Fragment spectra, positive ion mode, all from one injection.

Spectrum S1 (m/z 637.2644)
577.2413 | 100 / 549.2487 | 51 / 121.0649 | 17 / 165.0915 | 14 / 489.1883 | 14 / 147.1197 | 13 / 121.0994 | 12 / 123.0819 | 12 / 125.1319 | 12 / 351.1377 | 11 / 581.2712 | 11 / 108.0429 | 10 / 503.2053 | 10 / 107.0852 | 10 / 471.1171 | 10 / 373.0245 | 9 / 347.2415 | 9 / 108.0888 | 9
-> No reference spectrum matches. No formula scored well. Neutral losses: C2H4O2 to 577.2413. By mass alone: 125.1319 C9H17+, 107.0852 C8H11+. RT = 13.4 min

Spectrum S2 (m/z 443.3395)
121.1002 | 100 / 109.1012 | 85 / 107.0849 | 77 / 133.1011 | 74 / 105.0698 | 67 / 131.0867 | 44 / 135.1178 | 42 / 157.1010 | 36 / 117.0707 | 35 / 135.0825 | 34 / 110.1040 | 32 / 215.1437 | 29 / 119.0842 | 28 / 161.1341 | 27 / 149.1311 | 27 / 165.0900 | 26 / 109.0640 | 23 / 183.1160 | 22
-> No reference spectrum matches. No formula scored well. By mass alone: 157.1010 C12H13+, 109.1012 C8H13+, 105.0698 C8H9+. RT = 13.4 min

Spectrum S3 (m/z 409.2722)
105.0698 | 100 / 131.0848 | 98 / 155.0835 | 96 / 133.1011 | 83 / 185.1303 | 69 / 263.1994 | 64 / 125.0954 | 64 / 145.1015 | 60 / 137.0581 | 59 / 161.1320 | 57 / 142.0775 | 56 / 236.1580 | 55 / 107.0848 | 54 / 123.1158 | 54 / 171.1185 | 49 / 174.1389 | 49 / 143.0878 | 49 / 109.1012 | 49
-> Tentative composition C25H38NaO3+. Another ion of the same compound would help confirm this. RT = 13.4 min.
Annotated peaks: 161.1320 = C12H17+ | 145.1015 = C11H13+ | 131.0848 = C10H11+ | 125.0954 = C8H13O+ | 123.1158 = C9H15+ | 109.1012 = C8H13+ | 107.0848 = C8H11+ | 105.0698 = C8H9+

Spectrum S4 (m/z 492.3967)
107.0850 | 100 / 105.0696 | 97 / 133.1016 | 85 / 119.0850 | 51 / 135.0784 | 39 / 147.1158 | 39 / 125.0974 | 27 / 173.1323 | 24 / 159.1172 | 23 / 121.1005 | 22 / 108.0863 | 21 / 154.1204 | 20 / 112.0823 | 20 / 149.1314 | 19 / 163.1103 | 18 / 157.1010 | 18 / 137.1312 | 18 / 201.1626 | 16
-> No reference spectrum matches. No formula scored well. By mass alone: 173.1323 C13H17+, 159.1172 C12H15+, 157.1010 C12H13+, 119.0850 C9H11+, 107.0850 C8H11+, 105.0696 C8H9+. RT = 13.4 min

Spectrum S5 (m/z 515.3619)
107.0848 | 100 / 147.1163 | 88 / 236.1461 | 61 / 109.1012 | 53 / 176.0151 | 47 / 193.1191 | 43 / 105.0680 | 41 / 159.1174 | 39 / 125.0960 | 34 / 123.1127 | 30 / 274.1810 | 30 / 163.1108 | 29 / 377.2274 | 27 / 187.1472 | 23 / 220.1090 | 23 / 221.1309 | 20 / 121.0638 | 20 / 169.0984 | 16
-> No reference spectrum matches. No formula scored well. By mass alone: 159.1174 C12H15+, 147.1163 C11H15+, 109.1012 C8H13+. RT = 13.4 min

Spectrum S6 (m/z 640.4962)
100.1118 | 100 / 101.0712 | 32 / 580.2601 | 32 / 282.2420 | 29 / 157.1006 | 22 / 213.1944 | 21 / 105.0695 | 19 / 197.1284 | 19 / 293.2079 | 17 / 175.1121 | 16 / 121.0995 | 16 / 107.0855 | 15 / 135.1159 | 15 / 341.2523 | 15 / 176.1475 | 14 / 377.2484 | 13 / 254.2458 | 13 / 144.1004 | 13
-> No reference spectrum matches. No formula scored well. By mass alone: 157.1006 C12H13+, 107.0855 C8H11+, 105.0695 C8H9+, 101.0712 C4H9N2O+, 100.1118 C6H14N+. RT = 13.4 min

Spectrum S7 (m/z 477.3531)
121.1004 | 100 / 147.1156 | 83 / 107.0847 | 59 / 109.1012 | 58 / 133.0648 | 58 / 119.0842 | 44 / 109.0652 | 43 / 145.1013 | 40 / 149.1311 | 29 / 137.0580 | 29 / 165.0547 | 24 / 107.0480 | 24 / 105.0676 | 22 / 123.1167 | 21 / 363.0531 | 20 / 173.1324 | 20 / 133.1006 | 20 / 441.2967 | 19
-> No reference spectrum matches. Candidate ion formulas, none certain: C24H49N2O7+ 0.18; C29H49O5+ 0.14. By mass alone: 173.1324 C13H17+, 145.1013 C11H13+, 123.1167 C9H15+, 109.1012 C8H13+. RT = 13.4 min

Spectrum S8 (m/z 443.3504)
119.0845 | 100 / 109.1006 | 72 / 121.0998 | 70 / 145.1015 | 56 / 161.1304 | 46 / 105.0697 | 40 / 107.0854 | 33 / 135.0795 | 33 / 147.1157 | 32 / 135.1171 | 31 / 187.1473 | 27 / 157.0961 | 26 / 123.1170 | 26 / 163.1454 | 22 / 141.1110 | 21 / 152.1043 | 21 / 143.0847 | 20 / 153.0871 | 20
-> Tentative composition C29H47O3+. RT = 13.4 min.
Annotated peaks: 187.1473 = C14H19+ | 147.1157 = C11H15+ | 145.1015 = C11H13+ | 143.0847 = C11H11+ | 135.1171 = C10H15+ | 135.0795 = C9H11O+ | 123.1170 = C9H15+ | 119.0845 = C9H11+ | 109.1006 = C8H13+ | 107.0854 = C8H11+ | 105.0697 = C8H9+

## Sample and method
Species: Oldenlandia diffusa
MS platform: 6545 Q-TOF LC/MS
Preparation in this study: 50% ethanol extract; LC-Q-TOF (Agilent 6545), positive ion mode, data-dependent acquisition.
Material: herbal medicine (traditional Chinese medicine) extract
Extract: 50% ethanol
Dataset: TCM BHSSC 50% EtOH extract Positive ion data
